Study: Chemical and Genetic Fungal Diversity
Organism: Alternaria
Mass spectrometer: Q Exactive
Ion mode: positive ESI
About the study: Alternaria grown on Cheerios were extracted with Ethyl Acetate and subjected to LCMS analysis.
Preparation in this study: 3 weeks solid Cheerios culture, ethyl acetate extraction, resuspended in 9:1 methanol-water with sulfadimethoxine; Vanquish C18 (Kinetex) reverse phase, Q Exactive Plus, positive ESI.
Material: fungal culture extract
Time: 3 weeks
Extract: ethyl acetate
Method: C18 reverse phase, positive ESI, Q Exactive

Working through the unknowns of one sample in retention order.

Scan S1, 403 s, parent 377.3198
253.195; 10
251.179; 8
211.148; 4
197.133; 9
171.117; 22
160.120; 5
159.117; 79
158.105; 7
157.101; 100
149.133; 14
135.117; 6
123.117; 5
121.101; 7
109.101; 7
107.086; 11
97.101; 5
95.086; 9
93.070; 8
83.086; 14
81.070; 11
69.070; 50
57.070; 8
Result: Candidate ion formulas, none certain: C28H41+ 0.80. Under C28H41+: fragment formulas: 253.195 C19H25+, 251.179 C19H23+, 211.148 C16H19+, 197.133 C15H17+, 171.117 C13H15+, 159.117 C12H15+, 157.101 C12H13+, 149.133 C11H17+, 135.117 C10H15+, 109.101 C8H13+, 107.086 C8H11+, 97.101 C7H13+, 95.086 C7H11+, 93.070 C7H9+, 83.086 C6H11+, 81.070 C6H9+, 69.070 C5H9+, 57.070 C4H9+.

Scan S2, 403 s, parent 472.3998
472.400; 100 <C27H54NO5+ (precursor)>
454.390; 6 <C27H52NO4+>
301.293; 5
300.290; 43 <C18H38NO2+>
283.282; 4
282.279; 33 <C18H36NO+>
270.279; 4 <C17H36NO+>
264.269; 4 <C18H34N+>
252.269; 3 <C17H34N+>
217.163; 4
216.160; 66 <C11H22NO3+>
198.149; 11 <C11H20NO2+>
121.101; 4
109.101; 5 <C8H13+>
95.086; 7 <C7H11+>
83.086; 5 <C6H11+>
81.070; 6 <C6H9+>
74.060; 4 <C3H8NO+>
69.070; 9 <C5H9+>
60.045; 78 <C2H6NO+>
57.070; 5 <C4H9+>
56.050; 3 <C3H6N+>
Result: Tentatively the lipid Cer 27:1;O4 (C27H53NO5, [M+H]+).

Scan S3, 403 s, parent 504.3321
463.284; 42
341.324; 15
340.321; 67 <C21H42NO2+>
284.186; 15 <C15H26NO4+>
283.263; 40 <C18H35O2+>
202.108; 44 <C9H16NO4+>
191.107; 24 <C12H15O2+>
184.170; 12 <C11H22NO+>
135.080; 8 <C9H11O+>
123.117; 47
109.101; 7 <C8H13+>
102.091; 100 <C5H12NO+>
95.086; 15 <C7H11+>
89.060; 13
86.060; 10 <C4H8NO+>
84.081; 25 <C5H10N+>
83.085; 9 <C6H11+>
81.070; 32 <C6H9+>
69.070; 21 <C5H9+>
67.054; 10 <C5H7+>
62.060; 10 <C2H8NO+>
57.070; 9 <C4H9+>
Result: Tentative composition C29H46NO6+. This scan alone may not settle the call.

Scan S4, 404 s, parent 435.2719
435.272; 100 <C23H40NaO6+ (precursor)>
418.332; 5
388.321; 7
375.250; 9 <C21H36NaO4+>
335.086; 7
319.224; 5 <C18H32NaO3+>
280.263; 3
156.102; 6
138.091; 29
126.091; 7
120.089; 9
119.086; 86 <C9H11+>
109.101; 2
95.086; 4 <C7H11+>
94.065; 5
93.070; 3
91.054; 3
83.086; 3 <C6H11+>
82.065; 4
81.070; 5 <C6H9+>
69.070; 3
67.054; 2
Result: Tentative composition C23H40NaO6+.

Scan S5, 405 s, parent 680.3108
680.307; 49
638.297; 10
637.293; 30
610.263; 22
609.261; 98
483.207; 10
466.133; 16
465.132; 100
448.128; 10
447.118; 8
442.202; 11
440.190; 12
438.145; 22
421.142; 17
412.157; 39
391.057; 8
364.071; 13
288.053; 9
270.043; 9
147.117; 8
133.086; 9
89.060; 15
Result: By mass alone: 147.117 C11H15+, 89.060 C4H9O2+.

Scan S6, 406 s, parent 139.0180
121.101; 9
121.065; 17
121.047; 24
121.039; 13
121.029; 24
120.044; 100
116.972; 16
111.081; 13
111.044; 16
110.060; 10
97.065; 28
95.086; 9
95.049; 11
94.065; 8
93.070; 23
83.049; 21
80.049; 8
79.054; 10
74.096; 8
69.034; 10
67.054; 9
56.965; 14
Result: Probably not a sample metabolite as such: calcium adduct ion, CaC4H7N2O+. This scan alone may not settle the call.

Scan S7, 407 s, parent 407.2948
407.294; 100 <C28H39O2+ (precursor)>
389.284; 42 <C28H37O+>
379.300; 26 <C27H39O+>
361.289; 16 <C27H37+>
337.216; 14 <C23H29O2+>
319.206; 14 <C23H27O+>
291.211; 14 <C22H27+>
283.169; 14 <C19H23O2+>
281.154; 45 <C19H21O2+>
263.143; 17 <C19H19O+>
235.148; 36 <C18H19+>
225.128; 19 <C16H17O+>
210.113; 22
209.133; 20 <C16H17+>
197.133; 19 <C15H17+>
154.050; 26
145.101; 16 <C11H13+>
109.101; 15 <C8H13+>
95.086; 29 <C7H11+>
83.086; 23 <C6H11+>
81.070; 29 <C6H9+>
69.070; 59 <C5H9+>
Result: Tentative composition C28H39O2+. This scan alone may not settle the call.

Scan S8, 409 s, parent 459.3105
442.333; 36
441.301; 16 <C28H41O4+>
423.292; 19
192.110; 7
191.107; 100 <C12H15O2+>
173.096; 17 <C12H13O+>
147.117; 6 <C11H15+>
145.101; 6 <C11H13+>
135.081; 33 <C9H11O+>
123.117; 5
121.101; 7
119.086; 7 <C9H11+>
109.101; 7 <C8H13+>
107.086; 11 <C8H11+>
105.070; 7 <C8H9+>
95.086; 12 <C7H11+>
93.070; 6 <C7H9+>
83.086; 20 <C6H11+>
81.070; 14 <C6H9+>
69.070; 41 <C5H9+>
57.070; 11 <C4H9+>
55.055; 7 <C4H7+>
Result: Composition C28H43O5+; not identified further. This scan alone may not settle the call.
